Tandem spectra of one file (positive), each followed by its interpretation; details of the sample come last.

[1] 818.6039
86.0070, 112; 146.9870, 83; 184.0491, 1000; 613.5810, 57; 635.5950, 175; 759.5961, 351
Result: Ion formula probably C48H85NO7P+. A better scan would help confirm this. Retention time: 28.1 min.
Annotated peaks: 635.5950 C41H79O4+

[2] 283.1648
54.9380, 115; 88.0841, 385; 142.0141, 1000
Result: Ion formula probably C14H23N2O4+. A better scan would help confirm this. Retention time: 28.1 min.
Annotated peaks: 142.0141 C5H4NO4+
Ranked candidates for C7H11NO2 [2M+H]+: 1-morpholin-4-ylprop-2-en-1-one, C=CC(=O)N1CCOCC1: 24%; not listed: 76%

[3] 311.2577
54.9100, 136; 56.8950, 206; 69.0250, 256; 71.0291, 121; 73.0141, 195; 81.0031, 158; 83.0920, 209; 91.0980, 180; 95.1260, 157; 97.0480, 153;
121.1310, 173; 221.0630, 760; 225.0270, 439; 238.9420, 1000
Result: Ion formula probably C19H35O3+. A better scan would help confirm this. Some main peaks are unassigned, so the spectrum may be mixed. Retention time: 28.1 min.

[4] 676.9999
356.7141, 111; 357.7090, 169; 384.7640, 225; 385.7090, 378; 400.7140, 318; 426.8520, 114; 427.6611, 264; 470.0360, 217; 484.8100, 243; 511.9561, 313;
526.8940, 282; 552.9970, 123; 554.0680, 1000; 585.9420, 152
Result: Reads as inorganic or metal-containing ion. Retention time: 28.1 min.

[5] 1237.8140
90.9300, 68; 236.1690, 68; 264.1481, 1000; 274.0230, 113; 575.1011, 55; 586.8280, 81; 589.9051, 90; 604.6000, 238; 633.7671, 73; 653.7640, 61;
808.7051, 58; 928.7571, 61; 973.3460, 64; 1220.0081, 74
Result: Ion formula probably C63H117N2O21+. Retention time: 28.2 min.

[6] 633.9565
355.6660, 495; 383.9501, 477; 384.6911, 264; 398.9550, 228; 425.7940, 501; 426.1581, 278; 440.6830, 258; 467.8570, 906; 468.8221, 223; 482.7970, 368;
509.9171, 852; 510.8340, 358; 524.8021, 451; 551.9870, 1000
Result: Reads as inorganic or metal-containing ion. Retention time: 28.2 min.

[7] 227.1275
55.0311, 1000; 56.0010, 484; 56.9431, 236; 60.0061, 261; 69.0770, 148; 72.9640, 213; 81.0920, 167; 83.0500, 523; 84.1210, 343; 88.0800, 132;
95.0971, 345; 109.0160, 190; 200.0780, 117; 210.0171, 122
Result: Ion formula C12H19O4+; adduct and structure open. A better scan would help confirm this. Some main peaks are unassigned, so the spectrum may be mixed. Retention time: 28.2 min.

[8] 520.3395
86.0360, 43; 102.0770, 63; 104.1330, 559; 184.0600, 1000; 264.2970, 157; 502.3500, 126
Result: Likely formula C26H50NO7P ([M+H]+, ion C26H51NO7P+). A better scan would help confirm this. Retention time: 28.2 min.
Annotated peaks: 184.0600 C8H10NO4+

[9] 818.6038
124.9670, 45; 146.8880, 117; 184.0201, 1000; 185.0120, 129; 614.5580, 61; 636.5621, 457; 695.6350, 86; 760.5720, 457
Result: Ion formula probably C48H85NO7P+. A better scan would help confirm this. Some main peaks are unassigned, so the spectrum may be mixed. Retention time: 28.2 min.

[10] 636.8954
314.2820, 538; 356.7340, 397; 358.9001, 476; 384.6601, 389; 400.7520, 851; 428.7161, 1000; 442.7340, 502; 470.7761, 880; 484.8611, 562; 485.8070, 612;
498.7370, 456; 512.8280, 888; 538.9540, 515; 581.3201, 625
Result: Reads as inorganic or metal-containing ion. Retention time: 28.2 min.

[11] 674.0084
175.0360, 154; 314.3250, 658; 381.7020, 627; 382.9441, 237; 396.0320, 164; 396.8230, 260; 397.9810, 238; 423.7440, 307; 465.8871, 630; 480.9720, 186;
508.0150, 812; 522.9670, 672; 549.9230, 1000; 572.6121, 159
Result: Reads as inorganic or metal-containing ion. Retention time: 28.2 min.

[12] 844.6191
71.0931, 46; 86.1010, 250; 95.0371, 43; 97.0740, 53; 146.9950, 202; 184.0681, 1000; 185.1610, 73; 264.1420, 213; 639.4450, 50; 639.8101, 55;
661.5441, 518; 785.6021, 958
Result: Ion formula probably C48H88NNaO7P+. A better scan would help confirm this. Retention time: 28.2 min.

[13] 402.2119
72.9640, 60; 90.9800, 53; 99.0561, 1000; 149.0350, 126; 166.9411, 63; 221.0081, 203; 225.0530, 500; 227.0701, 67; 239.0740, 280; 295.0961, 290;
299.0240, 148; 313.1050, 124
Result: Reads as siloxane background ion. A better scan would help confirm this. Retention time: 28.2 min.

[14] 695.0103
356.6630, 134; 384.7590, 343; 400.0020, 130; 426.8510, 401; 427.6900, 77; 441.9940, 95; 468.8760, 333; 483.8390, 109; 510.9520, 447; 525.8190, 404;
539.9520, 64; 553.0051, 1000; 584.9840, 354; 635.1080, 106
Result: Reads as inorganic or metal-containing ion. Retention time: 28.2 min.

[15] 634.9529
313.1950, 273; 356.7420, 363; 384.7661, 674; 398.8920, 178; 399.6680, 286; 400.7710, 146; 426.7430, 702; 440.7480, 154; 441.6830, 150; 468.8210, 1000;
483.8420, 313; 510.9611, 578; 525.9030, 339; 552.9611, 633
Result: Reads as inorganic or metal-containing ion. Retention time: 28.2 min.

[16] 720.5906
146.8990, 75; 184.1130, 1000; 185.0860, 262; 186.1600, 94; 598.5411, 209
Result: Ion formula probably C40H83NO7P+. A better scan would help confirm this. Retention time: 28.2 min.

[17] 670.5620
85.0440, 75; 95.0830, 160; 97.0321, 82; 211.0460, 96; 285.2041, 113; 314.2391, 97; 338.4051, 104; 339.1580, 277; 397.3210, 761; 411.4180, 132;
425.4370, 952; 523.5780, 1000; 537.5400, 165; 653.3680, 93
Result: Ion formula probably C39H76NO7+. A better scan would help confirm this. Retention time: 28.2 min.

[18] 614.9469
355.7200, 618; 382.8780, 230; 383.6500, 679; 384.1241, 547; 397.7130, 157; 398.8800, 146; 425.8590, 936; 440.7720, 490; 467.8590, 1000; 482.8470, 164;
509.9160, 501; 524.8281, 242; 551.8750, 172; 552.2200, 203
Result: Reads as inorganic or metal-containing ion. Retention time: 28.2 min.

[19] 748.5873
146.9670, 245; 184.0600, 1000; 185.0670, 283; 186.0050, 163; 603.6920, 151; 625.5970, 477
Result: Tentatively the lipid PC 33:0 (C41H82NO8P, [M+H]+). A better scan would help confirm this. Retention time: 28.2 min.
Annotated peaks: 184.0600 C8H10NO4+; 185.0670 C8H11NO4+•

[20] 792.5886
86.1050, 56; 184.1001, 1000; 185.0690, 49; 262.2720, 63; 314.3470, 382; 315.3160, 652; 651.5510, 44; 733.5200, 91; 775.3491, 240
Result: Tentatively the lipid PC 38:4 (C46H84NO8P, [M+H-H2O]+). A better scan would help confirm this. Retention time: 28.2 min.

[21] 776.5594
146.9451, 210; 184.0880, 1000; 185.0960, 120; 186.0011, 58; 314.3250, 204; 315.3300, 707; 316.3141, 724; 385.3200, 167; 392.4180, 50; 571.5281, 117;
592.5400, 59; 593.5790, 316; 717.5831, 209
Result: Tentatively the lipid PE 40:5 (C45H80NO8P, [M+H-H2O]+). Retention time: 28.2 min.

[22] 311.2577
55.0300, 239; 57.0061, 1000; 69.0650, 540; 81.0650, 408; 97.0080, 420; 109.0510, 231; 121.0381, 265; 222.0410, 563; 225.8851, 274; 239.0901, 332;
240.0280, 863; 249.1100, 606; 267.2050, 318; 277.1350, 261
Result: Ion formula C19H35O3+; adduct and structure open. A better scan would help confirm this. Some main peaks are unassigned, so the spectrum may be mixed. Retention time: 28.2 min.

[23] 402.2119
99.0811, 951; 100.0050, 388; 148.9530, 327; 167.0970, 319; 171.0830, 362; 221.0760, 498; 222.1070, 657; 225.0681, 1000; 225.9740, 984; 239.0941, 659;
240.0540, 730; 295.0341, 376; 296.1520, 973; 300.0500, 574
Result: Reads as siloxane background ion. A better scan would help confirm this. Retention time: 28.2 min.

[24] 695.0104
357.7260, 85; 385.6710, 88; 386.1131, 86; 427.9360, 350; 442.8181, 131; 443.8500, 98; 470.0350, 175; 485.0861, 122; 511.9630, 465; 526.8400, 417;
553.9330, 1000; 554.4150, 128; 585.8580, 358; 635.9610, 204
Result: Reads as inorganic or metal-containing ion. Retention time: 28.2 min.

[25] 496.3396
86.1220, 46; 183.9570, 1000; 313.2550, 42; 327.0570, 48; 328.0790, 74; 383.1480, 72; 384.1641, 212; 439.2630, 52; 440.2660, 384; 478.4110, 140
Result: Ion formula probably C24H51NO7P+. Retention time: 28.2 min.

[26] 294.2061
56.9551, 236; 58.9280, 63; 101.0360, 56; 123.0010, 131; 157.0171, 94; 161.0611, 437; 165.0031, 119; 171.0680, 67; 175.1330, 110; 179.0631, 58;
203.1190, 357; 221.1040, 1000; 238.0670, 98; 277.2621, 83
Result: Ion formula probably C17H28NO3+. Retention time: 28.2 min.

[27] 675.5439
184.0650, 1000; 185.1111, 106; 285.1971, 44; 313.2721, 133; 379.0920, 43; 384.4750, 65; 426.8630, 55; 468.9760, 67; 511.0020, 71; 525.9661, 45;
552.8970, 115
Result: Ion formula probably C37H76N2O6P+. Retention time: 28.3 min.
Annotated peaks: 313.2721 C19H37O3+

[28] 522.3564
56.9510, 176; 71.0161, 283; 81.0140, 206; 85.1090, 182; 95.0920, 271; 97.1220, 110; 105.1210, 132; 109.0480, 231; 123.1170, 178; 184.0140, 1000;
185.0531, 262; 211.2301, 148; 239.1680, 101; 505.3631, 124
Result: Ion formula probably C26H53NO7P+. A better scan would help confirm this. Some main peaks are unassigned, so the spectrum may be mixed. Retention time: 28.3 min.

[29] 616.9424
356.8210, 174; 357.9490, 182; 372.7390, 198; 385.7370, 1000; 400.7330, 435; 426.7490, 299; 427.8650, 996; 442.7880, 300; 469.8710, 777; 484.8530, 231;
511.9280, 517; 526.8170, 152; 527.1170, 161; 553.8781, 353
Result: Reads as inorganic or metal-containing ion. Retention time: 28.3 min.

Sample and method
Species: Homo sapiens
MS platform: Orbitrap Eclipse
Sample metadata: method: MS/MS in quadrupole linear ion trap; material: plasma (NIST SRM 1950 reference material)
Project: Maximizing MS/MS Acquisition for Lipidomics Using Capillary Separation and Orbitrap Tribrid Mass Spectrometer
Keywords: lipidomics, nanoLC, tribrid instrument
